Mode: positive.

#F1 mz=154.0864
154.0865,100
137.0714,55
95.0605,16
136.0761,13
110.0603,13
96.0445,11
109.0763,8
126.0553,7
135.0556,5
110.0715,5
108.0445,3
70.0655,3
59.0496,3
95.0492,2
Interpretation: Ion formula probably C8H12NO2+. It comes off at 0.3 min.

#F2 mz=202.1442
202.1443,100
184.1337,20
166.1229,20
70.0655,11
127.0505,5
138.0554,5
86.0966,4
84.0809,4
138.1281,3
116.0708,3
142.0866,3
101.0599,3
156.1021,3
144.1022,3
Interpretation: C10H20NO3+; most likely C10H19NO3 as [M+H]+. No structure assigned. This scan alone may not settle the call. (p = 0.83). It comes off at 0.3 min.
Annotated peaks: 70.0655 C4H8N+ | 84.0809 C5H10N+ | 86.0966 C5H12N+ | 101.0599 C5H9O2+ | 116.0708 C5H10NO2+ (C5H10O lost) | 138.1281 C9H16N+ (CH2O2 + H2O lost) | 142.0866 C7H12NO2+ (C3H8O lost) | 144.1022 C7H14NO2+ (C3H6O lost) | 156.1021 C8H14NO2+ (C2H6O lost) | 166.1229 C10H16NO+ (2 H2O lost) | 184.1337 C10H18NO2+ (H2O lost) | 202.1443 C10H20NO3+ (precursor)

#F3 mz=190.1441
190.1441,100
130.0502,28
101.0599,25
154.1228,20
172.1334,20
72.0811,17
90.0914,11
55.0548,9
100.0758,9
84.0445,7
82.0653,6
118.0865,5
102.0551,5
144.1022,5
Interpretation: C9H20NO3+; most likely C9H19NO3 as [M+H]+. No structure assigned. (p = 0.87). It comes off at 0.4 min.
Annotated peaks: 55.0548 C4H7+ | 72.0811 C4H10N+ | 82.0653 C5H8N+ | 84.0445 C4H6NO+ | 90.0914 C4H12NO+ | 100.0758 C5H10NO+ (C4H10O2 lost) | 101.0599 C5H9O2+ (C4H11NO lost) | 102.0551 C4H8NO2+ (C5H12O lost) | 118.0865 C5H12NO2+ (C4H8O lost) | 144.1022 C7H14NO2+ (C2H6O lost) | 154.1228 C9H16NO+ (2 H2O lost) | 172.1334 C9H18NO2+ (H2O lost) | 190.1441 C9H20NO3+ (precursor)

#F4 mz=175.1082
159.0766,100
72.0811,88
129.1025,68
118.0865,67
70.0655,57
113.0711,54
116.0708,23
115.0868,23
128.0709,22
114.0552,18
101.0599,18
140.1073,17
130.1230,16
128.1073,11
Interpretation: [M+H]+ of C7H14N2O3; probably Gly-Val, CC(C)C(NC(=O)CN)C(=O)O or a near isomer. Class: Carboxylic acids and derivatives. (p = 0.85). It comes off at 0.4 min.
Possible structures for C7H14N2O3 [M+H]+ (probability): Gly-Val, CC(C)C(NC(=O)CN)C(=O)O: 0.85 | something else: 0.15
Annotated peaks: 70.0655 C4H8N+ | 72.0811 C4H10N+ | 101.0599 C5H9O2+ (C2H6N2O lost) | 113.0711 C5H9N2O+ (C2H6O2 lost) | 114.0552 C5H8NO2+ (C2H7NO lost) | 115.0868 C5H11N2O+ (C2H4O2 lost) | 116.0708 C5H10NO2+ (C2H5NO lost) | 118.0865 C5H12NO2+ (C2H3NO lost) | 128.0709 C6H10NO2+ (CH5NO lost) | 129.1025 C6H13N2O+ (CH2O2 lost) | 159.0766 C6H11N2O3+ (CH4 lost)

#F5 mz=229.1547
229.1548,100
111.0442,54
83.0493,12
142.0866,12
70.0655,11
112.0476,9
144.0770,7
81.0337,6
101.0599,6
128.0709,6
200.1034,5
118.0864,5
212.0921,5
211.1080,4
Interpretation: C11H21N2O3+; most likely C11H20N2O3 as [M+H]+. No structure assigned. (p = 0.76). It comes off at 0.4 min.
Annotated peaks: 70.0655 C4H8N+ | 81.0337 C5H5O+ | 83.0493 C5H7O+ | 101.0599 C5H9O2+ | 111.0442 C6H7O2+ | 118.0864 C5H12NO2+ | 128.0709 C6H10NO2+ | 142.0866 C7H12NO2+ (C4H9NO lost) | 229.1548 C11H21N2O3+ (precursor)

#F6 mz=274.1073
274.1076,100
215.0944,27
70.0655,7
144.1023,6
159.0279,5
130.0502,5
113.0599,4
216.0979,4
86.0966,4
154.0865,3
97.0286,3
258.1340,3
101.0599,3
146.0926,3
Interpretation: Ion formula probably C15H16NO4+. The call may need more than this one scan. (p = 0.65). It comes off at 0.4 min.
Annotated peaks: 70.0655 C4H8N+ | 97.0286 C5H5O2+ | 101.0599 C5H9O2+ | 113.0599 C6H9O2+ | 130.0502 C5H8NO3+ | 154.0865 C8H12NO2+ | 215.0944 C13H13NO2+• | 274.1076 C15H16NO4+ (precursor)

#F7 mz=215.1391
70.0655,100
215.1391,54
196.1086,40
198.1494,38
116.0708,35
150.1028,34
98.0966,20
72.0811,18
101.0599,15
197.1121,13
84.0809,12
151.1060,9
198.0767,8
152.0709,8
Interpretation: C10H19N2O3+; most likely C10H18N2O3 as [M+H]+. No structure assigned. Class: Carboxylic acids and derivatives. This scan alone may not settle the call. (p = 0.93). It comes off at 0.4 min.
Annotated peaks: 70.0655 C4H8N+ | 72.0811 C4H10N+ | 84.0809 C5H10N+ | 98.0966 C6H12N+ | 101.0599 C5H9O2+ | 116.0708 C5H10NO2+ (C5H9NO lost) | 152.0709 C8H10NO2+ (C2H9NO lost) | 215.1391 C10H19N2O3+ (precursor)

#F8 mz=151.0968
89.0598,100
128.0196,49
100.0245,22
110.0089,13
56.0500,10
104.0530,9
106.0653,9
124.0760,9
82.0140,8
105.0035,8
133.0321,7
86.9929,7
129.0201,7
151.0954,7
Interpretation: [M+H]+ of C6H14O4, probably Triethylene glycol, OCCOCCOCCO. (p = 0.77). It comes off at 0.4 min.
Possible structures for C6H14O4 [M+H]+ (probability): Triethylene glycol, OCCOCCOCCO: 0.77 | something else: 0.23
Annotated peaks: 89.0598 C4H9O2+ (C2H6O2 lost) | 151.0954 C6H15O4+ (precursor)

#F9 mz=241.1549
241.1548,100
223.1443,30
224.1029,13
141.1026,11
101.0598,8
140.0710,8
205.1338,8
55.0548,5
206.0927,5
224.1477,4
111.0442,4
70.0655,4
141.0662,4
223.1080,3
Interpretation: Ion formula probably C12H21N2O3+. (p = 0.81). It comes off at 0.4 min.
Annotated peaks: 55.0548 C4H7+ | 70.0655 C4H8N+ | 101.0598 C5H9O2+ | 111.0442 C6H7O2+ | 140.0710 C7H10NO2+ | 141.0662 C6H9N2O2+ | 141.1026 C7H13N2O+ | 205.1338 C12H17N2O+ (2 H2O lost) | 223.1443 C12H19N2O2+ (H2O lost) | 241.1548 C12H21N2O3+ (precursor)

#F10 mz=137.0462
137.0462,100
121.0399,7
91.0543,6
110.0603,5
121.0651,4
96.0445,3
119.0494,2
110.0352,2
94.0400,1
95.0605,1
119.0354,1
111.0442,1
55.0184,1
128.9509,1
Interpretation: C5H5N4O+; most likely C5H4N4O as [M+H]+. No structure assigned. It comes off at 0.4 min.

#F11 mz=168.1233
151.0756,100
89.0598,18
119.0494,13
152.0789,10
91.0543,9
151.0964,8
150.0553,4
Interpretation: C6H18NO4+; most likely C6H14O4 as [M+NH4]+. No structure assigned. Much of the strong signal is not assigned to this ion. It comes off at 0.4 min.

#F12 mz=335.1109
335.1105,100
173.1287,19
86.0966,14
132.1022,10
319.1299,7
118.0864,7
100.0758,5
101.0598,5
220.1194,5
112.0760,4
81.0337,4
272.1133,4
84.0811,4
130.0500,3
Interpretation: By mass alone: 173.1287 C8H17N2O2+, 132.1022 C6H14NO2+, 130.0500 C5H8NO3+, 118.0864 C5H12NO2+, 112.0760 C6H10NO+, 101.0598 C5H9O2+, 100.0758 C5H10NO+, 86.0966 C5H12N+, 84.0811 C5H10N+, 81.0337 C5H5O+. Often a marker: 86.0966 (leucine or isoleucine immonium), 84.0811 (lysine or pipecolate immonium); isomers are possible. It comes off at 0.4 min.

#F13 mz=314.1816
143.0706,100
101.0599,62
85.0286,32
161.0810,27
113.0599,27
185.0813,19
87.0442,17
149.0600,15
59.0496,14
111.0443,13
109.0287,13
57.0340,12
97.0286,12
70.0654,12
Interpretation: C12H28NO8+; most likely C12H24O8 as [M+NH4]+. No structure assigned. (p = 0.79). It comes off at 0.4 min.
Annotated peaks: 57.0340 C3H5O+ | 59.0496 C3H7O+ | 85.0286 C4H5O2+ | 87.0442 C4H7O2+ | 97.0286 C5H5O2+ | 101.0599 C5H9O2+ | 109.0287 C6H5O2+ | 111.0443 C6H7O2+ | 113.0599 C6H9O2+ | 143.0706 C7H11O3+ | 149.0600 C9H9O2+ | 161.0810 C7H13O4+ | 185.0813 C9H13O4+

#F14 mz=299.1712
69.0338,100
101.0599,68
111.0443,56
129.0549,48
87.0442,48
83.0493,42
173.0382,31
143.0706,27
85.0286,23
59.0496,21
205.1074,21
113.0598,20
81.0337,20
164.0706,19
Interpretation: Ion formula probably C12H27O8+. (p = 0.78). It comes off at 0.5 min.
Annotated peaks: 59.0496 C3H7O+ | 69.0338 C4H5O+ | 81.0337 C5H5O+ | 83.0493 C5H7O+ | 85.0286 C4H5O2+ | 87.0442 C4H7O2+ | 101.0599 C5H9O2+ | 111.0443 C6H7O2+ | 113.0598 C6H9O2+ | 129.0549 C6H9O3+ | 143.0706 C7H11O3+ | 205.1074 C9H17O5+ (C3H10O3 lost)

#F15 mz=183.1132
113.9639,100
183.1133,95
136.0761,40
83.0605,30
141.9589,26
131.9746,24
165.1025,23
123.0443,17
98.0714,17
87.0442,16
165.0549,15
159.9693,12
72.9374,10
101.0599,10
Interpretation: Ion formula probably C9H15N2O2+. This scan alone may not settle the call. It comes off at 0.5 min.

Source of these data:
Organism: Homo sapiens
Instrument: Q Exactive
Study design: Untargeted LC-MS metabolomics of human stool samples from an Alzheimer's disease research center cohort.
Sample metadata: material: stool
Title: U19 Stanford ADRC Samples
Accession: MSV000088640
